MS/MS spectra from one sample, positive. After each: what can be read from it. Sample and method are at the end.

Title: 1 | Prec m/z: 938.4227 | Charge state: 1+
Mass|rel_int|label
938.4218|526|C39H60N11O16+ precursor
792.3441|23|
752.3555|829|
734.3467|21|
663.3069|25|
639.3085|60|
624.2612|42|
606.2829|62|
582.2874|999|
511.2492|27|
493.2380|35|
485.2346|297|
454.1924|46|
438.1981|122|
436.2189|30|
426.1961|27|
408.2258|29|
396.1893|36|
381.1770|40|
372.1869|49|
341.1443|29|
339.1654|72|
325.1497|32|
315.1656|132|
311.1721|28|
284.1241|54|C12H18N3O5+
268.1285|121|C12H18N3O4+
226.1178|29|
211.1062|31|
183.0756|21|
171.0755|203|C5H9N5O2+•
169.0963|35|
155.0806|51|
143.0804|45|
127.0856|69|
-> Best ion formula, uncertain: C39H60N11O16+. Estimated probability 0.67. Retention 2.1 min.

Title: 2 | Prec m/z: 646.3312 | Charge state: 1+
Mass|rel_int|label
646.3297|999|C29H44N9O8+ precursor
442.2412|111|C18H32N7O6+
425.2151|619|C18H29N6O6+
408.1891|61|
407.2040|24|
382.2095|81|
368.1941|41|
329.1936|20|
312.1671|123|
294.1560|29|
286.1400|27|
285.1563|71|
272.1718|44|C11H22N5O3+
271.1404|82|C11H19N4O4+
269.1611|46|C12H21N4O3+
255.1454|319|C11H19N4O3+
229.1187|24|
215.1142|33|C8H15N4O3+
213.1236|34|C10H17N2O3+
212.1396|175|C10H18N3O2+
177.1023|156|C10H13N2O+
175.1190|74|C6H15N4O2+
171.0765|128|C7H11N2O3+
158.0925|51|C6H12N3O2+
157.1084|21|
155.0814|41|
143.0815|57|C6H11N2O2+
140.0818|68|C6H10N3O+
132.0654|20|
127.0865|93|
120.0807|102|C8H10N+
116.0704|28|C5H10NO2+
115.0865|110|C5H11N2O+
114.1024|21|
112.0868|34|C5H10N3+
86.0599|230|C4H8NO+
-> Best ion formula, uncertain: C29H44N9O8+. Estimated probability 0.51. Retention 2.1 min.

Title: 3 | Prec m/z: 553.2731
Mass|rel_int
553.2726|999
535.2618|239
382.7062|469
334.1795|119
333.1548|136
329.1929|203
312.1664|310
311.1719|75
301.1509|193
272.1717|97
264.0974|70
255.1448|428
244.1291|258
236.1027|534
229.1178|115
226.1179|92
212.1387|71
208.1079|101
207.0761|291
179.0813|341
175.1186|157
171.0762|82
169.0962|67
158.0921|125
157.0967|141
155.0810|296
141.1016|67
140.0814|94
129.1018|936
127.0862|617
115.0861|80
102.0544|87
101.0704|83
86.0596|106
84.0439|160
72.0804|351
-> Mass differences fit H2O to 535.2618. Small ions: 171.0762 C7H11N2O3+, 158.0921 C6H12N3O2+, 140.0814 C6H10N3O+, 115.0861 C5H11N2O+, 102.0544 C4H8NO2+, 101.0704 C4H9N2O+, 86.0596 C4H8NO+, 84.0439 C4H6NO+, 72.0804 C4H10N+. Possible markers: 84.0439 (glutamate or glutamine fragment). Formula: undetermined. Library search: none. Retention 2.1 min.

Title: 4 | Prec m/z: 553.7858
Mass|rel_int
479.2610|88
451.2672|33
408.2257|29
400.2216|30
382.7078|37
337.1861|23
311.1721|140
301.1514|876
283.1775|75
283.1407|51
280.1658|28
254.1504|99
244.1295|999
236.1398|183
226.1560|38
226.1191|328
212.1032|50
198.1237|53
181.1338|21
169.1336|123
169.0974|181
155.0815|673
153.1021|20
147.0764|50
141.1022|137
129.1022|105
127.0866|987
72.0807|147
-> Small ions: 169.1336 C9H17N2O+, 169.0974 C8H13N2O2+, 147.0764 C5H11N2O3+, 141.1022 C7H13N2O+, 129.1022 C6H13N2O+, 72.0807 C4H10N+. Formula: undetermined. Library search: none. Retention 2.1 min.

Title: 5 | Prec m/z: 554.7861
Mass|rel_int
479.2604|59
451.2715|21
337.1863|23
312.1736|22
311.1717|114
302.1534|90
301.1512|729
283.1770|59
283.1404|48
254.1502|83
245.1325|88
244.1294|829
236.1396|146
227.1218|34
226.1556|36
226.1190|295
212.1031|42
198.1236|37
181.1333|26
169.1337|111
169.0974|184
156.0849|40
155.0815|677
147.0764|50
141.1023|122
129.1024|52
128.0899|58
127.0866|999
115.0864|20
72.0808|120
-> Small ions: 169.1337 C9H17N2O+, 169.0974 C8H13N2O2+, 141.1023 C7H13N2O+, 129.1024 C6H13N2O+, 72.0808 C4H10N+. Formula: undetermined. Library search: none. Retention 2.1 min.

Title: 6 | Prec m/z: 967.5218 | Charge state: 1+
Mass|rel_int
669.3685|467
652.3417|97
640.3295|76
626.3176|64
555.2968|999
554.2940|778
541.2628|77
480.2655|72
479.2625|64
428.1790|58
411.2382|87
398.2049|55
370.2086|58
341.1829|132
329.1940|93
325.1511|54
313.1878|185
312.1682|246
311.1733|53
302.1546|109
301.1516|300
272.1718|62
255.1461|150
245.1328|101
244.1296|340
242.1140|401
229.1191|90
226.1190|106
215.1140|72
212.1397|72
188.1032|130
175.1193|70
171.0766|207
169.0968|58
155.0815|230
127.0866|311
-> Small ions: 171.0766 C7H11N2O3+. Formula: undetermined. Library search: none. Retention 2.2 min.

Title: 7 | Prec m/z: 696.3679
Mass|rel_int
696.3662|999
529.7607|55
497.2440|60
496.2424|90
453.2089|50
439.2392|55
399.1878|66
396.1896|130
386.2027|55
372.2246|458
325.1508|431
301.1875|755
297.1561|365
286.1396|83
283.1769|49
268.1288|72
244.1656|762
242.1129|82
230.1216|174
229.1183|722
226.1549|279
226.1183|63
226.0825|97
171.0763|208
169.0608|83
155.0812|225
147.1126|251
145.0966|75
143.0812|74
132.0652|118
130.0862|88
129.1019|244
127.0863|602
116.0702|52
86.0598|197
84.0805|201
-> Small ions: 171.0763 C7H11N2O3+, 169.0608 C7H9N2O3+, 147.1126 C6H15N2O2+, 145.0966 C6H13N2O2+, 143.0812 C6H11N2O2+, 132.0652 C5H10NO3+, 130.0862 C6H12NO2+, 116.0702 C5H10NO2+, 86.0598 C4H8NO+, 84.0805 C5H10N+. Possible markers: 84.0805 (lysine or pipecolate immonium). Ranked ion formulas (unconfirmed): C29H54N5O14+ 0.09. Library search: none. Retention 2.1 min.

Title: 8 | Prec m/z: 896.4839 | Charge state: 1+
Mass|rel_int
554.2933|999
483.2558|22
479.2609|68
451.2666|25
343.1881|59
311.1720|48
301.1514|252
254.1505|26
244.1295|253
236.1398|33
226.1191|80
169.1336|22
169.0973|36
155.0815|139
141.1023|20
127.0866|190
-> Formula: undetermined. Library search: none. Retention 2.1 min.

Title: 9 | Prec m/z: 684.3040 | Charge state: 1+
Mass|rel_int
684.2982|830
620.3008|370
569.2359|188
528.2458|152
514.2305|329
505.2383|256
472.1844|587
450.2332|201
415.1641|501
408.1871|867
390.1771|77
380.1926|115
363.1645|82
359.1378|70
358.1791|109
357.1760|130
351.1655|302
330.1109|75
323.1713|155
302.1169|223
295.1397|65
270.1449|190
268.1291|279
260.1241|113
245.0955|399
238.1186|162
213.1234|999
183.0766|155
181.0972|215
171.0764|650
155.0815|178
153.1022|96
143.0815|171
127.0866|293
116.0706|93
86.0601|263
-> Small ions: 171.0764 C7H11N2O3+, 153.1022 C8H13N2O+, 143.0815 C6H11N2O2+, 116.0706 C5H10NO2+, 86.0601 C4H8NO+. Formula: undetermined. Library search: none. Retention 2.1 min.

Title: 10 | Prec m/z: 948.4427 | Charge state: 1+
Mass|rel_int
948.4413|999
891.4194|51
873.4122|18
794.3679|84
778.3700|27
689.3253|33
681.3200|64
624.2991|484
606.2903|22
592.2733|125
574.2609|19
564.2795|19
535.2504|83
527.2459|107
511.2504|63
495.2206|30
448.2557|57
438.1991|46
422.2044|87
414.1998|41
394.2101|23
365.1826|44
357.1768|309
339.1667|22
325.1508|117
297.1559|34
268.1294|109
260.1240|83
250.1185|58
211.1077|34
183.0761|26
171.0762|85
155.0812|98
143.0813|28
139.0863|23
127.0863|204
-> Small ions: 171.0762 C7H11N2O3+, 143.0813 C6H11N2O2+. Formula: undetermined. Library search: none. Retention 2.2 min.

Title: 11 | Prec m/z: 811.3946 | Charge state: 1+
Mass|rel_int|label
811.3975|999|C34H55N10O13+ precursor
793.3825|37|C34H53N10O12+
683.3347|194|
595.2827|207|
577.2720|215|
559.2615|45|
538.2610|181|
520.2505|109|
510.2665|47|
499.2505|250|
467.2235|79|
449.2140|103|
442.2296|349|
423.2003|44|
410.2043|40|
382.2097|75|
378.1772|41|
370.1728|69|
352.1613|128|
325.1505|47|
307.1391|46|
299.1358|39|
297.1560|46|
295.1403|68|C13H19N4O4+
283.1397|48|
274.1401|113|
256.1293|104|C11H18N3O4+
242.1136|96|C10H16N3O4+
226.1187|118|C10H16N3O3+
224.1031|78|C10H14N3O3+
217.1184|217|C9H17N2O4+
212.1397|42|C10H18N3O2+
171.0761|36|C7H11N2O3+
169.0968|40|C8H13N2O2+
155.0813|102|
127.0865|133|
-> Likely formula C34H54N10O13 ([M+H]+, ion C34H55N10O13+). Estimated probability 0.75. Retention 2.1 min.
Ranked candidates for C34H54N10O13 [M+H]+: 0.13 CC(N)C(=O)NCC(=O)N1CCCC1C(=O)NC(CO)C(=O)NCC(=O)N1CCCC1C(=O)NC(C)C(=O)NCC(=O)N1CCCC1C(=O)NC(C(=O)O)C(C)O (in silico); 0.87 none of these

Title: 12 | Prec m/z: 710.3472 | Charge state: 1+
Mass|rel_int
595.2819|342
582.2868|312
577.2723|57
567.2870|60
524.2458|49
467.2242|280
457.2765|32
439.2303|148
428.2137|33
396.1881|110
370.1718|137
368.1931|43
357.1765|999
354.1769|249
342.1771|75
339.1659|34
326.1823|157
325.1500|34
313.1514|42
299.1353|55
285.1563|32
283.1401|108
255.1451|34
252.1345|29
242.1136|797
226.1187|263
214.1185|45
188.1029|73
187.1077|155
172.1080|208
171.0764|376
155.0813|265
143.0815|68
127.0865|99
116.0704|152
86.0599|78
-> Small ions: 172.1080 C7H14N3O2+, 171.0764 C7H11N2O3+, 143.0815 C6H11N2O2+, 116.0704 C5H10NO2+, 86.0599 C4H8NO+. Formula: undetermined. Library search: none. Retention 2.1 min.

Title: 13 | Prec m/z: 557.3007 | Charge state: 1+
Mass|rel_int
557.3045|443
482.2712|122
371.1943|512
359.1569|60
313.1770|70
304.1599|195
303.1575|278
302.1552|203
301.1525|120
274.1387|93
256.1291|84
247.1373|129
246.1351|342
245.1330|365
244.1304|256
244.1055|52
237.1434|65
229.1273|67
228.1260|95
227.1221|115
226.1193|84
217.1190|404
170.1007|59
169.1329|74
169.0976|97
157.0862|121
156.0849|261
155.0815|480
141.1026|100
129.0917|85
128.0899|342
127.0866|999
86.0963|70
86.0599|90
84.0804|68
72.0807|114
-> Small ions: 169.0976 C8H13N2O2+, 141.1026 C7H13N2O+, 86.0963 C5H12N+, 86.0599 C4H8NO+, 84.0804 C5H10N+, 72.0807 C4H10N+. Formula: undetermined. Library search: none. Retention 2.2 min.

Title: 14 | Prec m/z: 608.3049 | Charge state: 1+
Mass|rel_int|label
608.3044|318|C27H42N7O9+ precursor
551.2828|63|C25H39N6O8+
503.2611|22|
454.2302|183|C20H32N5O7+
406.2097|167|C19H28N5O5+
378.2148|33|
357.1781|40|
349.1877|29|
309.1566|183|C14H21N4O4+
300.1561|999|
282.1453|24|
281.1618|38|
252.1349|141|C12H18N3O3+
234.1242|119|C12H16N3O2+
224.1405|22|
212.1033|44|C9H14N3O3+
203.1030|289|C8H15N2O4+
195.1130|37|
167.0817|25|
155.0816|358|
139.0865|30|
127.0866|659|
126.0550|27|
98.0601|21|
-> Best ion formula, uncertain: C27H42N7O9+. Estimated probability 0.78. Retention 2.1 min.

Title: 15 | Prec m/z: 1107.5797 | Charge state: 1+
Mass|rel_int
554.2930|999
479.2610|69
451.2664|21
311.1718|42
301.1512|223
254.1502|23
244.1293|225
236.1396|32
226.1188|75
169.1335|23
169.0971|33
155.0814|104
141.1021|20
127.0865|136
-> Best ion formula, uncertain: C48H79N14O16+. This ion alone may not settle the call. Much of the strong signal is not assigned to this ion. Retention 2.1 min.

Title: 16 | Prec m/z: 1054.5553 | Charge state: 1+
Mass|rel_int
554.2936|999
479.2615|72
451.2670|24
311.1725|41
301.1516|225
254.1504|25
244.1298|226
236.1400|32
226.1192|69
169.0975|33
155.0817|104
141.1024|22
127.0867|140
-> Formula: undetermined. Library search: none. Retention 2.1 min.

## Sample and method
Source: Burkholderia
Instrument: Orbitrap ID-X
This injection: medium: 2S4G; method: Orbitrap ID-X LC-MS/MS; extract: XAD resin
Dataset: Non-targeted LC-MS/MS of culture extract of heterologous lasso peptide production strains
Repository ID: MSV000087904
